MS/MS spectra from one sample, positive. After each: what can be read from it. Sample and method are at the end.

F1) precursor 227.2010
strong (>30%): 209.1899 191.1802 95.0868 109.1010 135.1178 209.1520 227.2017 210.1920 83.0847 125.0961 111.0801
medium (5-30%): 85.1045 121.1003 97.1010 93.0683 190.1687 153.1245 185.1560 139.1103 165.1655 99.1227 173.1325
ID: Composition C14H27O2+; not identified further. tR 5.4 min.

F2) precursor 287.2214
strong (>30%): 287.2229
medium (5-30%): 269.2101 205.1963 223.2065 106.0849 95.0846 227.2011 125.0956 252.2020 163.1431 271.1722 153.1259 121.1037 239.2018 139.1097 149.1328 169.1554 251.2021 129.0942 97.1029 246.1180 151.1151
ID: Composition C16H31O4+; not identified further. tR 5.8 min.

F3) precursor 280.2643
strong (>30%): 280.2643 [C18H34NO+ (precursor)] 263.2369 [C18H31O+] 245.2262 [C18H29+]
medium (5-30%): 95.0857 [C7H11+] 109.1015 [C8H13+] 264.2396 114.0927 165.1643 [C12H21+] 123.1185 246.2303 111.0800 [C7H11O+] 133.1014 [C10H13+] 149.0235 105.0705 [C8H9+] 151.1113 [C10H15O+] 97.1019 [C7H13+] 151.1479 [C11H19+] 100.0748 [C5H10NO+] 107.0871 170.1535 [C10H20NO+] 119.0858 [C9H11+] 141.1262
ID: A weak lead: FA 18:2 amide, C18H33NO, [M+H]+. Confidence 0.70. tR 6.0 min.

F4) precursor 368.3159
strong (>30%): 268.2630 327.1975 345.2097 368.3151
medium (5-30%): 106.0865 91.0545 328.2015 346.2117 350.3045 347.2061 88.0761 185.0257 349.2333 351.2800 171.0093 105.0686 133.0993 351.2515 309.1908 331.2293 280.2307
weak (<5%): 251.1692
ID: Best ion formula, uncertain: C22H42NO3+. Some main peaks are unassigned, so the spectrum may be mixed. tR 5.7 min.

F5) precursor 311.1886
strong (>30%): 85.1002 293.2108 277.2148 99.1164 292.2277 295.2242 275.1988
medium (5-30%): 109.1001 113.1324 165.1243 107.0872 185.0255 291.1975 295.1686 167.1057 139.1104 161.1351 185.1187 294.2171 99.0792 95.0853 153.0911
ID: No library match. No formula scored well. Low-mass fragments fit 113.1324 C8H17+, 99.1164 C7H15+, 95.0853 C7H11+, 85.1002 C6H13+. tR 5.4 min.

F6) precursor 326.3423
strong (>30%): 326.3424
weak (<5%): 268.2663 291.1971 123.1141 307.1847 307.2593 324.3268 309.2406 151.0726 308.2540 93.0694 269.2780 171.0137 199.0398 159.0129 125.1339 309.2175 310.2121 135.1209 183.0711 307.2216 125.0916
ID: Best ion formula, uncertain: C21H44NO+. tR 5.9 min.

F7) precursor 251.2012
strong (>30%): 235.2056 251.2016 [C16H27O2+ (precursor)] 217.1937 125.0965 [C8H13O+] 97.1022 [C7H13+] 153.1292
medium (5-30%): 147.1169 [C11H15+] 111.1169 [C8H15+] 161.1314 135.1169 [C10H15+] 109.1005 [C8H13+] 95.0867 133.1023 125.1316 [C9H17+] 233.1896 [C16H25O+] 123.1170 [C9H15+] 193.1972 151.1112 [C10H15O+] 205.1956 [C15H25+] 165.1288 97.0655 [C6H9O+] 151.1503
ID: Composition C16H27O2+; not identified further. Confidence 1.00. tR 6.1 min.

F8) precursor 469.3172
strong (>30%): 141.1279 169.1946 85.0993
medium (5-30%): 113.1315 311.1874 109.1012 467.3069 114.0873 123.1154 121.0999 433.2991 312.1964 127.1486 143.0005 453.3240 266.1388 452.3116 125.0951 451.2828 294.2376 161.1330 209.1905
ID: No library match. No formula scored well. Low-mass fragments fit 169.1946 C12H25+, 161.1330 C12H17+, 141.1279 C9H17O+, 127.1486 C9H19+, 113.1315 C8H17+, 109.1012 C8H13+. tR 5.4 min.

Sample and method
Listed for the study as a whole: Homo sapiens, environmental samples
MS platform: maXis
Study design: Untargeted MS/MS of swabs from human skin (hand) and from surfaces in their homes (walls and floors of living room, bedroom, kitchen, bathroom) in Amazon cities. The design allows comparing body skin with house surfaces and surfaces between rooms and cities.
Preparation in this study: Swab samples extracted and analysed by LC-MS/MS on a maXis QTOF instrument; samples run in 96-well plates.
Sample: material: house wall surface
Study: Amazon skin and environmental samples
MassIVE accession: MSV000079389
